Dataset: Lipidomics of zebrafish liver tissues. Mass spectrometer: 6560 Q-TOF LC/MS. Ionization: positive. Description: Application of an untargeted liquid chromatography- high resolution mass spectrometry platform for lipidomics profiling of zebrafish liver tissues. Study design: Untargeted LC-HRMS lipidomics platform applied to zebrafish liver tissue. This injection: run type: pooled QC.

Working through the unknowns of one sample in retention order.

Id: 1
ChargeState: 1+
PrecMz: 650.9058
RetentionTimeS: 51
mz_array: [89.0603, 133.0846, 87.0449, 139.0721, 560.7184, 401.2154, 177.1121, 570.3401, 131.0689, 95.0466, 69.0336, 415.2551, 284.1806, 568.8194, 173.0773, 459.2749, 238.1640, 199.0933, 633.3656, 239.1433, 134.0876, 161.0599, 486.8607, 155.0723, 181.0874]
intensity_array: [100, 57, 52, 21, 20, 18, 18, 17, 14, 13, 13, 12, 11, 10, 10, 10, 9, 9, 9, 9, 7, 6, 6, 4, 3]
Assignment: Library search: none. No confident formula. Fragments with one fitting formula: 89.0603 C4H9O2+, 87.0449 C4H7O2+. Commonly read as 89.0603 (polyethylene glycol unit), though other structures fit.

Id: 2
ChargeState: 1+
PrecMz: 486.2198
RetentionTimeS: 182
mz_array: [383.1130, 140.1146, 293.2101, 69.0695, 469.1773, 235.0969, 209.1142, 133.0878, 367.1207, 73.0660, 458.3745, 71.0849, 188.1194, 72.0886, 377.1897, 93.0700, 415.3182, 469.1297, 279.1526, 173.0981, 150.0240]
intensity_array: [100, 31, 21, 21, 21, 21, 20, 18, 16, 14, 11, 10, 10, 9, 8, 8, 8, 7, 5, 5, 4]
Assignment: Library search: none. No confident formula. Fragments with one fitting formula: 93.0700 C7H9+, 71.0849 C5H11+, 69.0695 C5H9+.

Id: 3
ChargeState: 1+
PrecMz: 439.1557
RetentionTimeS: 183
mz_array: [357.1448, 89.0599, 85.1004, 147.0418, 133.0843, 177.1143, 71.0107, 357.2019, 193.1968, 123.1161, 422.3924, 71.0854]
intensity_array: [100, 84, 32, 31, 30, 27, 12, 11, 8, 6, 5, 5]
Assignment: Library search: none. No confident formula. Fragments with one fitting formula: 123.1161 C9H15+, 89.0599 C4H9O2+, 85.1004 C6H13+. Commonly read as 89.0599 (polyethylene glycol unit), though other structures fit.

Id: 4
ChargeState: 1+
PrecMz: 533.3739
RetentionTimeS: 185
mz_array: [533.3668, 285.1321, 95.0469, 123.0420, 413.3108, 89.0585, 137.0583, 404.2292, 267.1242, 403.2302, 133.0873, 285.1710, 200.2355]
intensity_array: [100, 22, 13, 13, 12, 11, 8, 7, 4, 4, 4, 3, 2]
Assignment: Ion formula probably C26H54NaO9+. Another ion of the same compound would help confirm this.

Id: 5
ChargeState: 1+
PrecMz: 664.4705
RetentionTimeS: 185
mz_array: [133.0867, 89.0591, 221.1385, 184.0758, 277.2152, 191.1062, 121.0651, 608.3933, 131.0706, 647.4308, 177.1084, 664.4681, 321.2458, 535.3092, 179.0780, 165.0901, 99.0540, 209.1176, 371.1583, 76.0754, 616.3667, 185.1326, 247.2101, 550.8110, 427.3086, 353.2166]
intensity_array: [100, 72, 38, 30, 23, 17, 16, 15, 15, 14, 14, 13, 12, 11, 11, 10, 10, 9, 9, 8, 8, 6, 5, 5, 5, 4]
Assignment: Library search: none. No confident formula. Fragments with one fitting formula: 133.0867 C6H13O3+, 131.0706 C6H11O3+, 121.0651 C8H9O+, 89.0591 C4H9O2+, 76.0754 C3H10NO+. Commonly read as 133.0867 (polyethylene glycol unit), 89.0591 (polyethylene glycol unit), though other structures fit.

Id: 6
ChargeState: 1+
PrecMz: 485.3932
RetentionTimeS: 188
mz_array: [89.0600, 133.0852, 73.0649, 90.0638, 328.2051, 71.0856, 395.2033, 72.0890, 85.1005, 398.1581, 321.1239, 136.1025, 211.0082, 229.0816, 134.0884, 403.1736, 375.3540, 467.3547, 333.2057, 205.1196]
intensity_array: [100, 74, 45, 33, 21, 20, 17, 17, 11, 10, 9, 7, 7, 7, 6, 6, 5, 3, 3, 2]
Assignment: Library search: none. No confident formula. Fragments with one fitting formula: 89.0600 C4H9O2+, 85.1005 C6H13+, 71.0856 C5H11+. Commonly read as 89.0600 (polyethylene glycol unit), though other structures fit.

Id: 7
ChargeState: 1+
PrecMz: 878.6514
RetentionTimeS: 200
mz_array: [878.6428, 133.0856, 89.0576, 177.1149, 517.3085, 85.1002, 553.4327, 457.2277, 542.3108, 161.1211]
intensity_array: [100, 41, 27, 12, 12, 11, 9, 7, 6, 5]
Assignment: Ion formula probably C43H92NO16+. A better scan would help confirm this.
Peak assignments: 85.1002 C6H13+ | 133.0856 C6H13O3+ | 177.1149 C11H15NO+• | 457.2277 C19H37O12+ | 553.4327 C29H61O9+ | 878.6428 precursor

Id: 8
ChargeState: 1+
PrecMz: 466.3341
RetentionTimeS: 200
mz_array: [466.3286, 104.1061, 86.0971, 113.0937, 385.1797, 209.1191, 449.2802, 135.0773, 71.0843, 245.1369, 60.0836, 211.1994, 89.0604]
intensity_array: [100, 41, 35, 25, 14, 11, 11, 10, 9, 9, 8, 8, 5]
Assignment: Likely the lipid LPC O-15:1 (C23H48NO6P, [M+H]+).

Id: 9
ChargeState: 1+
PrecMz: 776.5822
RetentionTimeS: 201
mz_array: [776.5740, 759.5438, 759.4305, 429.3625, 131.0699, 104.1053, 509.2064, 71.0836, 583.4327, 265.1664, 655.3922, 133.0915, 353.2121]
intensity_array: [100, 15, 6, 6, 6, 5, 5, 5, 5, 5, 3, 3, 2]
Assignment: Ion formula probably C38H82NO14+. A better scan would help confirm this.

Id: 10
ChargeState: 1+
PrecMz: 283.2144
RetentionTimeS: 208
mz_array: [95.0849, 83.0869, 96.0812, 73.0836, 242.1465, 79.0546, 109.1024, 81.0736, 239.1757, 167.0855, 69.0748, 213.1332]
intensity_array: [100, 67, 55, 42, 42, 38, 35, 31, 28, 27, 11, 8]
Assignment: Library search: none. No confident formula. Fragments with one fitting formula: 96.0812 C6H10N+, 95.0849 C7H11+, 79.0546 C6H7+.

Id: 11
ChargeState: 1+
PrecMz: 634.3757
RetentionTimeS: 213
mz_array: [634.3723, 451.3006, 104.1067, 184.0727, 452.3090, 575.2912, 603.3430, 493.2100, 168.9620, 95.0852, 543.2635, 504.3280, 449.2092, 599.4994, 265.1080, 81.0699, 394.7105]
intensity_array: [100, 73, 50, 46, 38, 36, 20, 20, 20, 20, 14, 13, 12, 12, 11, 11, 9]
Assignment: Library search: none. No confident formula. Fragments with one fitting formula: 104.1067 C5H14NO+, 95.0852 C7H11+, 81.0699 C6H9+. Commonly read as 104.1067 (choline), though other structures fit.

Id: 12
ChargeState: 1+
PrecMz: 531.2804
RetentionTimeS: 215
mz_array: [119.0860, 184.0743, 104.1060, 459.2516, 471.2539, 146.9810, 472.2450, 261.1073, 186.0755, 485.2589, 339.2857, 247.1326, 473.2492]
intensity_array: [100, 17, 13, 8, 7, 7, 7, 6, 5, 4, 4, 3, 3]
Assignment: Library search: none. No confident formula. Fragments with one fitting formula: 119.0860 C9H11+, 104.1060 C5H14NO+.

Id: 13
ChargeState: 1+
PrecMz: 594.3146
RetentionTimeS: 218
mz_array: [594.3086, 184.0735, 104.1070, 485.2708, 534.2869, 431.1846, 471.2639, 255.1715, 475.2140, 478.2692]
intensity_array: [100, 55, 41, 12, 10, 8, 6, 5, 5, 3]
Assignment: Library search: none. No confident formula. Losses from the precursor: C2H4O2 to 534.2869. Fragments with one fitting formula: 104.1070 C5H14NO+. Commonly read as 104.1070 (choline), though other structures fit.

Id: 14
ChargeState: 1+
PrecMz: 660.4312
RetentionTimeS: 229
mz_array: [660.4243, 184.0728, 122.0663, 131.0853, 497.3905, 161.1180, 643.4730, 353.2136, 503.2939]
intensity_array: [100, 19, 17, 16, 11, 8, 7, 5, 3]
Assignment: Ion formula probably C34H63NO9P+. A better scan would help confirm this.
Peak assignments: 131.0853 C10H11+ | 161.1180 C8H17O3+ | 184.0728 C5H15NO4P+ | 353.2136 C26H27N+• | 660.4243 precursor

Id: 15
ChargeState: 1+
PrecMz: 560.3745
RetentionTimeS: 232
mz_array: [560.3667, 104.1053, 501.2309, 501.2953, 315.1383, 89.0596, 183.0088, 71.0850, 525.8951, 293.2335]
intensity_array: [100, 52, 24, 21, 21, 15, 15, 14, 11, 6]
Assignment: Ion formula probably C27H56NNaO7P+. A better scan would help confirm this.

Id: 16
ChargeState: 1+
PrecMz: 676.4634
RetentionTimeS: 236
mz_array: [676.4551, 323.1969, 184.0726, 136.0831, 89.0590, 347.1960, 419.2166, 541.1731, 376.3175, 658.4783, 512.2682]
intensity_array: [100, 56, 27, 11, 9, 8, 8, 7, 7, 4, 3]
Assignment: Ion formula probably C35H67NO9P+. A better scan would help confirm this.
Peak assignments: 184.0726 C5H15NO4P+ | 323.1969 C15H32O5P+ | 347.1960 C17H32O5P+ | 419.2166 C20H36O7P+ | 676.4551 precursor
